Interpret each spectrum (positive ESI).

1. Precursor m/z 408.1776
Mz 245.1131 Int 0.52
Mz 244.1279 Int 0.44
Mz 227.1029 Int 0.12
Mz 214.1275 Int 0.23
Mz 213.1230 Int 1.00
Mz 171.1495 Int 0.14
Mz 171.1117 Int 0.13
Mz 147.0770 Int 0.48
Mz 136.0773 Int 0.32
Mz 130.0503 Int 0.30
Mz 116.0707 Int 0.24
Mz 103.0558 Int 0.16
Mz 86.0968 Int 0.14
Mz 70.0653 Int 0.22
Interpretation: Tentatively Tyr-Pro-Glu, NC(Cc1ccc(O)cc1)C(=O)N1CCCC1C(=O)NC(CCC(=O)O)C(=O)O or a related isomer (C19H25N3O7, [M+H]+). A better scan would help confirm this. RT 1.6 min.
Possible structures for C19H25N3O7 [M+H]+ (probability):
- Tyr-Pro-Glu, NC(Cc1ccc(O)cc1)C(=O)N1CCCC1C(=O)NC(CCC(=O)O)C(=O)O (61%)
- something else (39%)

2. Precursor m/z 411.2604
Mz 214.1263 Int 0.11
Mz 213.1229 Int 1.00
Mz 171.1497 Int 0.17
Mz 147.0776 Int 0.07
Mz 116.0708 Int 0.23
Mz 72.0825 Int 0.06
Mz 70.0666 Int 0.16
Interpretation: [M+H]+ of C20H34N4O5; probably CC(C)C(N)C(=O)NC(C(=O)N1CCCC1C(=O)N1CCCC1C(=O)O)C(C)C or a near isomer. Class: Polypeptides. RT 1.7 min.
Possible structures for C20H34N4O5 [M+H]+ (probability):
- CC(C)C(N)C(=O)NC(C(=O)N1CCCC1C(=O)N1CCCC1C(=O)O)C(C)C (75%)
- something else (25%)

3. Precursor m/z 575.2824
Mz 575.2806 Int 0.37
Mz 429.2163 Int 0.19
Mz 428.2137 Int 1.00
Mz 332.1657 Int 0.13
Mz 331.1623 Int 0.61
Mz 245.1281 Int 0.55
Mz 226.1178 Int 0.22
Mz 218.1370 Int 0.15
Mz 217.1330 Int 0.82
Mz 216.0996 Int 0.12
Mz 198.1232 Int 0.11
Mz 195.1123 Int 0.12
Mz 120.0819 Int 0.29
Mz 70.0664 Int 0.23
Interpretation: [M+H]+ of C27H38N6O8; probably NC(=O)CCC(NC(=O)C1CCCN1C(=O)C1CCCN1C(=O)C(N)Cc1ccccc1)C(=O)NC(CO)C(=O)O or a near isomer. Class: Polypeptides. RT 1.7 min.
Possible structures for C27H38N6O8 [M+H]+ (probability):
- NC(=O)CCC(NC(=O)C1CCCN1C(=O)C1CCCN1C(=O)C(N)Cc1ccccc1)C(=O)NC(CO)C(=O)O (76%)
- something else (24%)

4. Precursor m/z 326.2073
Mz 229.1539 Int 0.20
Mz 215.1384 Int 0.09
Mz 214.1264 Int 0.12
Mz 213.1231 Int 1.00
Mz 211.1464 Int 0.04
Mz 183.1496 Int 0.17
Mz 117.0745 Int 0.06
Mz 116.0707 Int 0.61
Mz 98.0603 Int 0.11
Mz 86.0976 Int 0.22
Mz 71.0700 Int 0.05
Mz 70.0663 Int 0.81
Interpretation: Tentatively Ile-Pro-Pro, CCC(C)C(N)C(=O)N1CCCC1C(=O)N1CCCC1C(=O)O or a related isomer (C16H27N3O4, [M+H]+). Class: Polypeptides. RT 1.8 min.
Possible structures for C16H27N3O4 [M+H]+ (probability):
- Ile-Pro-Pro, CCC(C)C(N)C(=O)N1CCCC1C(=O)N1CCCC1C(=O)O (34%)
- Leu-Pro-Pro, CC(C)CC(N)C(=O)N1CCCC1C(=O)N1CCCC1C(=O)O (30%)
- something else (36%)

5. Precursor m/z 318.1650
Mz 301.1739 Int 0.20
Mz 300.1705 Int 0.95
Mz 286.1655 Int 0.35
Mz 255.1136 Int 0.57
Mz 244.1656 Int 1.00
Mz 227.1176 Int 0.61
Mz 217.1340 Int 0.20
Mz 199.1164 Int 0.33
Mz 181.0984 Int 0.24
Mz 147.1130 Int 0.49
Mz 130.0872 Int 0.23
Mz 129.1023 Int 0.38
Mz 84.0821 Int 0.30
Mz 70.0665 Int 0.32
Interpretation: Losses from the precursor: C2H2O3 to 244.1656. Tentative composition C13H24N3O6+. The call may need more than this one scan. RT 1.8 min.

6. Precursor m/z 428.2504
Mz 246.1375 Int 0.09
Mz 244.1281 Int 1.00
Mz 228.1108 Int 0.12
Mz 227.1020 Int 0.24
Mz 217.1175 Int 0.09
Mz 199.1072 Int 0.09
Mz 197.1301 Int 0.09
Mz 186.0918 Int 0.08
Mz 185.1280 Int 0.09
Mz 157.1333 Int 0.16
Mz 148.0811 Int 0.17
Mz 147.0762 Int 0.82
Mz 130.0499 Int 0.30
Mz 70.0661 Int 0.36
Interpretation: Tentative composition C19H34N5O6+. RT 1.4 min.
Possible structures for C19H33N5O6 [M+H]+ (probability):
- CC(C)CC(NC(=O)C(C)N)C(=O)N1CCCC1C(=O)NC(CCC(N)=O)C(=O)O (in silico) (5%)
- CCC(C)C(NC(=O)C(C)N)C(=O)N1CCCC1C(=O)NC(CCC(N)=O)C(=O)O (in silico) (4%)
- CC(C)CC(N)C(=O)NC(C)C(=O)N1CCCC1C(=O)NC(CCC(N)=O)C(=O)O (in silico) (3%)
- CCC(C)C(N)C(=O)NC(C)C(=O)N1CCCC1C(=O)NC(CCC(N)=O)C(=O)O (in silico) (3%)
- something else (85%)

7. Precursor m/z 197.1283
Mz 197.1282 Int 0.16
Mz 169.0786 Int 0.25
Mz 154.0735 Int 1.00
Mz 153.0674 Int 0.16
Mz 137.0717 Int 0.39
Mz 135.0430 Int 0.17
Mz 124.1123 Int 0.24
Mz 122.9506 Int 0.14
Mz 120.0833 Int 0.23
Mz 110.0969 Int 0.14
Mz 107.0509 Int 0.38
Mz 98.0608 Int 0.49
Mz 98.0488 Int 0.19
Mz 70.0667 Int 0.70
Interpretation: Likely formula C10H16N2O2 ([M+H]+, ion C10H17N2O2+). RT 1.7 min.

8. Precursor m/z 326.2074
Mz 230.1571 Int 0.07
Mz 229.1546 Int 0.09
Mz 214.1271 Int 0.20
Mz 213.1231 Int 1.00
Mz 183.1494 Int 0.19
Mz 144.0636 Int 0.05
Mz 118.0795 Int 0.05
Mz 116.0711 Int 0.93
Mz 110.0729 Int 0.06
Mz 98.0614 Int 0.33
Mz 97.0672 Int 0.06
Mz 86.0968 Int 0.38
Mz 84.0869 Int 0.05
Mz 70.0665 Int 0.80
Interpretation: Tentatively Ile-Pro-Pro, CCC(C)C(N)C(=O)N1CCCC1C(=O)N1CCCC1C(=O)O or a related isomer (C16H27N3O4, [M+H]+). Class: Polypeptides. RT 1.5 min.
Possible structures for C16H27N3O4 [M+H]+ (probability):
- Ile-Pro-Pro, CCC(C)C(N)C(=O)N1CCCC1C(=O)N1CCCC1C(=O)O (34%)
- Leu-Pro-Pro, CC(C)CC(N)C(=O)N1CCCC1C(=O)N1CCCC1C(=O)O (30%)
- something else (36%)

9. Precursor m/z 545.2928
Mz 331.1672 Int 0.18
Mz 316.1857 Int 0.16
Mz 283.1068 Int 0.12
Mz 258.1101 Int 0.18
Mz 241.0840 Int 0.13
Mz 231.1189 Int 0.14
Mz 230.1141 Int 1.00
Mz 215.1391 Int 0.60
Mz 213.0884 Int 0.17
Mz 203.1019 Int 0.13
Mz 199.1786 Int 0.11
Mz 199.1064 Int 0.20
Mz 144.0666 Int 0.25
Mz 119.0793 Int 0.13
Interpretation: Likely formula C23H40N6O9 ([M+H]+, ion C23H41N6O9+). Class: Carboxylic acids and derivatives. A better scan would help confirm this. RT 1.6 min.
Possible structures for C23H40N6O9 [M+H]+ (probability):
- CC(C)C(NC(=O)C1CCCN1C(=O)C(NC(=O)C(CCC(N)=O)NC(=O)C(N)C(C)O)C(C)O)C(=O)O (in silico) (19%)
- something else (81%)

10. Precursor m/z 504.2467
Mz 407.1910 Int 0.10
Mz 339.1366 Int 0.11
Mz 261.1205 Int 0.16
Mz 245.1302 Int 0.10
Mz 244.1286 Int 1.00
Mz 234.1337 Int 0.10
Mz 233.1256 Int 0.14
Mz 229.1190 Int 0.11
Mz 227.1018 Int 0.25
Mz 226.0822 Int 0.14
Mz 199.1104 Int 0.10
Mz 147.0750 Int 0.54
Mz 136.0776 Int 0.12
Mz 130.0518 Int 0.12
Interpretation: Tentative composition C24H34N5O7+. A better scan would help confirm this. RT 1.4 min.

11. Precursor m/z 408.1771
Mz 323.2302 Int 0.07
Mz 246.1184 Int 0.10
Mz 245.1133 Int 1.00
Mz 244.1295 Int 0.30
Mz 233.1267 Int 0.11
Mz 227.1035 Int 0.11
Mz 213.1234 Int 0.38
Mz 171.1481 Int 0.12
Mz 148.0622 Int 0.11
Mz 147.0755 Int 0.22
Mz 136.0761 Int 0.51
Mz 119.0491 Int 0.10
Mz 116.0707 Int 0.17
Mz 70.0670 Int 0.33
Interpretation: Tentatively Tyr-Pro-Glu, NC(Cc1ccc(O)cc1)C(=O)N1CCCC1C(=O)NC(CCC(=O)O)C(=O)O or a related isomer (C19H25N3O7, [M+H]+). RT 1.6 min.
Possible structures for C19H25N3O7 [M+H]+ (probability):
- Tyr-Pro-Glu, NC(Cc1ccc(O)cc1)C(=O)N1CCCC1C(=O)NC(CCC(=O)O)C(=O)O (62%)
- something else (38%)

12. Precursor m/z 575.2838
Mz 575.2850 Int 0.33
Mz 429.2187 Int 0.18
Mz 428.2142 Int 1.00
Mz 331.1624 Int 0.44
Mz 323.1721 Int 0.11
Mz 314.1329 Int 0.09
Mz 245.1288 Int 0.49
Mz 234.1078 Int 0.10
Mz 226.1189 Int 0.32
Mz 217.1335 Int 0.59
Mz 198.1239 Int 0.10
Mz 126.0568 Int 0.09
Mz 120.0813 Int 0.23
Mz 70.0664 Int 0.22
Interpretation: [M+H]+ of C27H38N6O8; probably NC(=O)CCC(NC(=O)C1CCCN1C(=O)C1CCCN1C(=O)C(N)Cc1ccccc1)C(=O)NC(CO)C(=O)O or a near isomer. Class: Polypeptides. RT 1.7 min.
Possible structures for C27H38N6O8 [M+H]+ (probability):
- NC(=O)CCC(NC(=O)C1CCCN1C(=O)C1CCCN1C(=O)C(N)Cc1ccccc1)C(=O)NC(CO)C(=O)O (75%)
- something else (25%)

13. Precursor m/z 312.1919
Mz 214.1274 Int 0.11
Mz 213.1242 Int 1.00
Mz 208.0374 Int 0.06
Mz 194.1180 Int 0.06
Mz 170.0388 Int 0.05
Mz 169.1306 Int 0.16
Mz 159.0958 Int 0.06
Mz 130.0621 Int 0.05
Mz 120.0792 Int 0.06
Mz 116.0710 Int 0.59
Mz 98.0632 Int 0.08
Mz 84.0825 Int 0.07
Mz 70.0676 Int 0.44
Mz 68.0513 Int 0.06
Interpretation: [M+H]+ of C15H25N3O4; probably Val-pro-pro, CC(C)C(N)C(=O)N1CCCC1C(=O)N1CCCC1C(=O)O or a near isomer. Class: Polypeptides. A better scan would help confirm this. RT 1.4 min.
Possible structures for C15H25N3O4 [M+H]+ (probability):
- Val-pro-pro, CC(C)C(N)C(=O)N1CCCC1C(=O)N1CCCC1C(=O)O (78%)
- something else (22%)

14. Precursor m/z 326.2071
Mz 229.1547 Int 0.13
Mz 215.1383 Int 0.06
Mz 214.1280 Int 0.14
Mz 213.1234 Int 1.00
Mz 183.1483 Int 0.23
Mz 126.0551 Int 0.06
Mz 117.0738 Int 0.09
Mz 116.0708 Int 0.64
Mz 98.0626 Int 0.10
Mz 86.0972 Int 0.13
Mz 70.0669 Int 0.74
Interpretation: Tentatively Ile-Pro-Pro, CCC(C)C(N)C(=O)N1CCCC1C(=O)N1CCCC1C(=O)O or a related isomer (C16H27N3O4, [M+H]+). Class: Polypeptides. RT 1.8 min.
Possible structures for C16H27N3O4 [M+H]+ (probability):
- Ile-Pro-Pro, CCC(C)C(N)C(=O)N1CCCC1C(=O)N1CCCC1C(=O)O (34%)
- Leu-Pro-Pro, CC(C)CC(N)C(=O)N1CCCC1C(=O)N1CCCC1C(=O)O (30%)
- something else (36%)

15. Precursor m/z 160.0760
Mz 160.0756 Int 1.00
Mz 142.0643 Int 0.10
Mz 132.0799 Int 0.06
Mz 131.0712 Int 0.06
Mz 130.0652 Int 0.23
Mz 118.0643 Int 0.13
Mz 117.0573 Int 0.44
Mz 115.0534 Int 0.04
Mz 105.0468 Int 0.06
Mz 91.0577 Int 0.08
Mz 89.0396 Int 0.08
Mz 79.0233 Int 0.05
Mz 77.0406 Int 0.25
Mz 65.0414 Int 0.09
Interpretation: Losses from the precursor: CH2O to 130.0652. Likely formula C10H9NO ([M+H]+, ion C10H10NO+). A better scan would help confirm this. RT 1.8 min.
Possible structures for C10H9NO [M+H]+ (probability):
- 1-methyl-2-quinolinone, Cn1c(=O)ccc2ccccc21 (6%)
- Hydroxymethylquinoline, Cc1cc(O)c2ccccc2n1 (5%)
- Echinopsine, Cn1ccc(=O)c2ccccc21 (3%)
- something else (86%)

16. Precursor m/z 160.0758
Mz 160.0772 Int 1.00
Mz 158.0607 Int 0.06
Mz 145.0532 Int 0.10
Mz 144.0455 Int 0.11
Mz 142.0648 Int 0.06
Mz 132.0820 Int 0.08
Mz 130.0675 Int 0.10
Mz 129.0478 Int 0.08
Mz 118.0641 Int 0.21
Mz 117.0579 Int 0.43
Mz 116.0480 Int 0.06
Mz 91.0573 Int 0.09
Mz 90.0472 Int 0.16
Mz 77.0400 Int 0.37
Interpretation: Losses from the precursor: H2O to 142.0648, CO to 132.0820. Likely formula C10H9NO ([M+H]+, ion C10H10NO+). RT 1.8 min.

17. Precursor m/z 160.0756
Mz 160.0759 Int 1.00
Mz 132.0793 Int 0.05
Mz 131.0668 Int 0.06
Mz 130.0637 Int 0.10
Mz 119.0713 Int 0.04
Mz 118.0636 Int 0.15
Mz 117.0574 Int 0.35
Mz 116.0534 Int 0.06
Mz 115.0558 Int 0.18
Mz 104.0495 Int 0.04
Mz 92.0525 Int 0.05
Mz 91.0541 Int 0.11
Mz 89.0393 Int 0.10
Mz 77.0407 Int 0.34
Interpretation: Ion formula C10H10NO+; adduct and structure open. A better scan would help confirm this. RT 1.8 min.

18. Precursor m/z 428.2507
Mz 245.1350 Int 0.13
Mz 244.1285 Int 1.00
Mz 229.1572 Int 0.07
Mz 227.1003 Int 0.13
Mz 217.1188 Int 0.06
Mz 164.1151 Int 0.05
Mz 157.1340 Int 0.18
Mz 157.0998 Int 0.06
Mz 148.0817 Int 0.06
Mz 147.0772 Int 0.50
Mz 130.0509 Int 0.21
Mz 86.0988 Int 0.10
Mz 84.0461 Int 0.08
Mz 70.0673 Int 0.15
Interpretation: Tentative composition C19H34N5O6+. RT 1.5 min.
Possible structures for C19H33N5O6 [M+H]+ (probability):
- CCC(C)C(NC(=O)C(C)N)C(=O)N1CCCC1C(=O)NC(CCC(N)=O)C(=O)O (in silico) (5%)
- CC(C)CC(NC(=O)C(C)N)C(=O)N1CCCC1C(=O)NC(CCC(N)=O)C(=O)O (in silico) (4%)
- CCC(C)C(N)C(=O)NC(C)C(=O)N1CCCC1C(=O)NC(CCC(N)=O)C(=O)O (in silico) (3%)
- something else (88%)

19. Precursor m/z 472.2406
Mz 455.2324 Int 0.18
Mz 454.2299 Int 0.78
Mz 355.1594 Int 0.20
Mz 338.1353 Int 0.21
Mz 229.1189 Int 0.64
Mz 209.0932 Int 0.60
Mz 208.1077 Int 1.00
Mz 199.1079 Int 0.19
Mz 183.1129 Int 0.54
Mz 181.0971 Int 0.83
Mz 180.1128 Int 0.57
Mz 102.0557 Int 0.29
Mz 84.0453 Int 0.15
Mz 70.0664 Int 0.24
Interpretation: Losses from the precursor: H2O to 454.2299. Likely formula C20H33N5O8 ([M+H]+, ion C20H34N5O8+). RT 1.6 min.
Possible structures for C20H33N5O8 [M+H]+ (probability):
- CC(C)C(NC(=O)C(CCC(=O)O)NC(=O)C1CCCN1C(=O)C(N)CCC(N)=O)C(=O)O (in silico) (13%)
- CC(C)C(NC(=O)C(CCC(=O)O)NC(=O)C(CCC(N)=O)NC(=O)C1CCCN1)C(=O)O (in silico) (3%)
- something else (84%)

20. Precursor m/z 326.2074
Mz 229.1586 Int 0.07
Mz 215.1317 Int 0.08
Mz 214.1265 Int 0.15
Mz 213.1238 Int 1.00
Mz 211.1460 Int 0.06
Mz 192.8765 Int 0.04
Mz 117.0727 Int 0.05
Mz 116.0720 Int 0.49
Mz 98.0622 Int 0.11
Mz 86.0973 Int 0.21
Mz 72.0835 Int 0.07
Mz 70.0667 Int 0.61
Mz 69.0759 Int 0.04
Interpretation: Tentatively Ile-Pro-Pro, CCC(C)C(N)C(=O)N1CCCC1C(=O)N1CCCC1C(=O)O or a related isomer (C16H27N3O4, [M+H]+). Class: Polypeptides. RT 1.5 min.
Possible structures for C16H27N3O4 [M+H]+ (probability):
- Ile-Pro-Pro, CCC(C)C(N)C(=O)N1CCCC1C(=O)N1CCCC1C(=O)O (34%)
- Leu-Pro-Pro, CC(C)CC(N)C(=O)N1CCCC1C(=O)N1CCCC1C(=O)O (30%)
- something else (36%)

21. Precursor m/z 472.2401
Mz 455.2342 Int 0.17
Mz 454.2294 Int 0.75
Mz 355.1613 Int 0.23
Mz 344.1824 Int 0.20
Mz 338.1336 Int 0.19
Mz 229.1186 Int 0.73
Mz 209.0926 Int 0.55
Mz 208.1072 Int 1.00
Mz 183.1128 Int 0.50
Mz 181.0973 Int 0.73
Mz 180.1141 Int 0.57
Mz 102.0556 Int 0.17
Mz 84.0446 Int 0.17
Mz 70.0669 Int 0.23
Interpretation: Losses from the precursor: H2O to 454.2294. Tentative composition C20H34N5O8+. RT 1.5 min.
Possible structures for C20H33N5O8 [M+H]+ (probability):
- CC(C)C(NC(=O)C(CCC(=O)O)NC(=O)C1CCCN1C(=O)C(N)CCC(N)=O)C(=O)O (in silico) (13%)
- CC(C)C(NC(=O)C(CCC(=O)O)NC(=O)C(CCC(N)=O)NC(=O)C1CCCN1)C(=O)O (in silico) (3%)
- something else (84%)

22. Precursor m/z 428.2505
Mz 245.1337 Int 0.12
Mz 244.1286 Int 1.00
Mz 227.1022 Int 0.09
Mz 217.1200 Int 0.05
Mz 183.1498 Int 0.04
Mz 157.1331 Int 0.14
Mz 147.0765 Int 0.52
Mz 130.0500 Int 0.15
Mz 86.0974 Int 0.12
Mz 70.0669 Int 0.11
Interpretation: Tentative composition C19H34N5O6+. RT 1.5 min.

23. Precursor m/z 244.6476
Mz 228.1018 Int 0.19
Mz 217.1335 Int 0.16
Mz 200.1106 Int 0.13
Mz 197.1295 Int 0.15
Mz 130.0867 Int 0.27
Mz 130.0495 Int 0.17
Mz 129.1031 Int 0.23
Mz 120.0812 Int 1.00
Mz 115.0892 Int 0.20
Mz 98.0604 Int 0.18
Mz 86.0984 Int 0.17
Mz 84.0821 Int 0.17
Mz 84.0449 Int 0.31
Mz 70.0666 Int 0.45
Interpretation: Unknown. RT 1.7 min.

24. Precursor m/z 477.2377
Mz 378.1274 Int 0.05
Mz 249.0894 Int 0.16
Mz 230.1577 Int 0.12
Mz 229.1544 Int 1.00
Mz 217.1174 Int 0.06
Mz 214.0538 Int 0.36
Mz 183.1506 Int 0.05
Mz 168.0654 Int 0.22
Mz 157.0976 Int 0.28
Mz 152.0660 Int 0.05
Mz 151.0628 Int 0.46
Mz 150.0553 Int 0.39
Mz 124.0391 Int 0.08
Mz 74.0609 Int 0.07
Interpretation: Likely formula C20H36N4O7S ([M+H]+, ion C20H37N4O7S+). Class: Polypeptides. RT 1.8 min.
Possible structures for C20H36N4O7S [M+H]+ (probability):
- CCC(C)C(NC(=O)C1CCCN1C(=O)C(CCS(C)=O)NC(=O)C(N)C(C)O)C(=O)O (in silico) (8%)
- CC(C)CC(NC(=O)C1CCCN1C(=O)C(CCS(C)=O)NC(=O)C(N)C(C)O)C(=O)O (in silico) (3%)
- something else (89%)

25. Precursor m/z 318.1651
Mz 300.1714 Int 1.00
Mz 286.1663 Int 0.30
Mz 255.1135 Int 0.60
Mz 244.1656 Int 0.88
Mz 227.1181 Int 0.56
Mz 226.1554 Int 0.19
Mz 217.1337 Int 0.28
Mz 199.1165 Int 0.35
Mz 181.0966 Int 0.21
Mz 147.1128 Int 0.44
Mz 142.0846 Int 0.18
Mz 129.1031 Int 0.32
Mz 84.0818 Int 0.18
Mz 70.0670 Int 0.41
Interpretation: Losses from the precursor: C2H2O3 to 244.1656. By mass alone: 147.1128 C6H15N2O2+, 129.1031 C6H13N2O+, 84.0818 C5H10N+. RT 1.8 min.

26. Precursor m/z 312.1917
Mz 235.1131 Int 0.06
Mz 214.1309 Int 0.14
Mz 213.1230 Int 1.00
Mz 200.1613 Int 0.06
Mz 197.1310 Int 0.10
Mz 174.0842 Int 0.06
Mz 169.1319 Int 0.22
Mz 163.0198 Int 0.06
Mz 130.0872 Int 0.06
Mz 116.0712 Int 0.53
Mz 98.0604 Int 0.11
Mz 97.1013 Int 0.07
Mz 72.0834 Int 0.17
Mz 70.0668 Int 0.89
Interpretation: [M+H]+ of C15H25N3O4; probably Val-pro-pro, CC(C)C(N)C(=O)N1CCCC1C(=O)N1CCCC1C(=O)O or a near isomer. Class: Polypeptides. A better scan would help confirm this. RT 1.4 min.
Possible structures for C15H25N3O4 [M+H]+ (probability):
- Val-pro-pro, CC(C)C(N)C(=O)N1CCCC1C(=O)N1CCCC1C(=O)O (78%)
- something else (22%)

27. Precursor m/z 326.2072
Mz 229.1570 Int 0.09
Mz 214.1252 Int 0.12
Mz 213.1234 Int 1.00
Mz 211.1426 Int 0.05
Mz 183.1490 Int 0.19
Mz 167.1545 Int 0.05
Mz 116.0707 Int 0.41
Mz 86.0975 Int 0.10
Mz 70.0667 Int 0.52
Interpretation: Tentatively Ile-Pro-Pro, CCC(C)C(N)C(=O)N1CCCC1C(=O)N1CCCC1C(=O)O or a related isomer (C16H27N3O4, [M+H]+). Class: Polypeptides. RT 1.5 min.
Possible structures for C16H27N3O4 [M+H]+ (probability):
- Ile-Pro-Pro, CCC(C)C(N)C(=O)N1CCCC1C(=O)N1CCCC1C(=O)O (34%)
- Leu-Pro-Pro, CC(C)CC(N)C(=O)N1CCCC1C(=O)N1CCCC1C(=O)O (30%)
- something else (36%)

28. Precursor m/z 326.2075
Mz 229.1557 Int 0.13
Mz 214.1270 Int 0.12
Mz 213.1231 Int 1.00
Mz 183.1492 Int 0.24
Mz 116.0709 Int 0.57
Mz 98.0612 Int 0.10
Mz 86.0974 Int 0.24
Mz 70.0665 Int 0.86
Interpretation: Tentatively Ile-Pro-Pro, CCC(C)C(N)C(=O)N1CCCC1C(=O)N1CCCC1C(=O)O or a related isomer (C16H27N3O4, [M+H]+). Class: Polypeptides. RT 1.9 min.
Possible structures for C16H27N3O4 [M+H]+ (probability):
- Ile-Pro-Pro, CCC(C)C(N)C(=O)N1CCCC1C(=O)N1CCCC1C(=O)O (55%)
- Leu-Pro-Pro, CC(C)CC(N)C(=O)N1CCCC1C(=O)N1CCCC1C(=O)O (13%)
- something else (32%)

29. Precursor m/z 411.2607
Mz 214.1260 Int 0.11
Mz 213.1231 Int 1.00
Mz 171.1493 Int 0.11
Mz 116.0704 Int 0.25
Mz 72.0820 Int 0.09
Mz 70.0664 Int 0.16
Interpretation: [M+H]+ of C20H34N4O5; probably CC(C)C(N)C(=O)NC(C(=O)N1CCCC1C(=O)N1CCCC1C(=O)O)C(C)C or a near isomer. Class: Polypeptides. RT 1.8 min.
Possible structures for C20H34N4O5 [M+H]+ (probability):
- CC(C)C(N)C(=O)NC(C(=O)N1CCCC1C(=O)N1CCCC1C(=O)O)C(C)C (76%)
- something else (24%)

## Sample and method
Organism: Pseudomonas aeruginosa
Acquired on: maXis
Study design: Example dataset for a feature-based molecular networking protocol for metabolite annotation, using LC-MS/MS data from Pseudomonas aeruginosa PA14.
Method: Bruker maXis LC-MS/MS
Strain: PA14
Project: MIMB Feature Based Molecular Networking for Metabolite Annotation Sample Data
